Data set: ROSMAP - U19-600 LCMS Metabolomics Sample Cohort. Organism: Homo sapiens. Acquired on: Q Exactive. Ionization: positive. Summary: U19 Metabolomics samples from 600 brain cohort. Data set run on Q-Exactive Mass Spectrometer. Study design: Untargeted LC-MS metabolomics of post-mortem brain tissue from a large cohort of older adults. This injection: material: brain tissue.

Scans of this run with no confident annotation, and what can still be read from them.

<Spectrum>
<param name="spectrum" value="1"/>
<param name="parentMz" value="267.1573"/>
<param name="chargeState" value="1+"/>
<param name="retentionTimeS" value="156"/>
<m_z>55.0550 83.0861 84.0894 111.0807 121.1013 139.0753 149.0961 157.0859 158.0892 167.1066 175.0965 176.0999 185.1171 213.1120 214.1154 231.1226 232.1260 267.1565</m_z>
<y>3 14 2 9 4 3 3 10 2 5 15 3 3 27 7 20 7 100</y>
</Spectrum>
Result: Ion C13H24NaO4+, likely [M+Na]+ of C13H24O4; structure open. (p = 0.80).
Peaks: 55.0550 = C4H7+; 83.0861 = C6H11+; 111.0807 = C7H11O+; 121.1013 = C9H13+; 139.0753 = C8H11O2+; 149.0961 = C10H13O+; 157.0859 = C8H13O3+; 167.1066 = C10H15O2+; 175.0965 = C8H15O4+; 185.1171 = C10H17O3+; 267.1565 = C13H24NaO4+ precursor

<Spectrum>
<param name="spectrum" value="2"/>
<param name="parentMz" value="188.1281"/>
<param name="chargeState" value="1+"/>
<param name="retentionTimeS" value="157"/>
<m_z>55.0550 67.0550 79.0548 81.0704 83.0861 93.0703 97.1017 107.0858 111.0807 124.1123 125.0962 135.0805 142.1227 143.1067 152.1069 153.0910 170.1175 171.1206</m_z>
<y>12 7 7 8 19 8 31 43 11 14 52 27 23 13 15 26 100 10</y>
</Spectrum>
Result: [M+H]+ of C9H17NO3; best candidate, uncertain: 9-amino-9-oxononanoic acid, NC(=O)CCCCCCCC(=O)O. Likely class: Fatty Acyls. (p = 0.51).
Candidates for C9H17NO3 [M+H]+, with the chance of each: 0.51 9-amino-9-oxononanoic acid, NC(=O)CCCCCCCC(=O)O; 0.07 8-amino-7-oxononanoic acid, CC(N)C(=O)CCCCCC(=O)O; 0.05 8-amino-2-methyl-8-oxooctanoic acid, CC(CCCCCC(N)=O)C(=O)O; 0.37 not listed
Peaks: 55.0550 = C4H7+; 67.0550 = C5H7+; 79.0548 = C6H7+; 81.0704 = C6H9+; 83.0861 = C6H11+; 93.0703 = C7H9+; 97.1017 = C7H13+; 107.0858 = C8H11+; 111.0807 = C7H11O+; 124.1123 = C8H14N+; 125.0962 = C8H13O+; 135.0805 = C9H11O+; 142.1227 = C8H16NO+; 143.1067 = C8H15O2+; 152.1069 = C9H14NO+; 153.0910 = C9H13O2+; 170.1175 = C9H16NO2+

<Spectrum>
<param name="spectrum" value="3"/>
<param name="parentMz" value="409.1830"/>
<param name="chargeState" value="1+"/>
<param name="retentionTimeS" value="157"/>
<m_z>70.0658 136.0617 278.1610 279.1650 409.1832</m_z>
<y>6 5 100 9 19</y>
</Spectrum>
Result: Unknown.
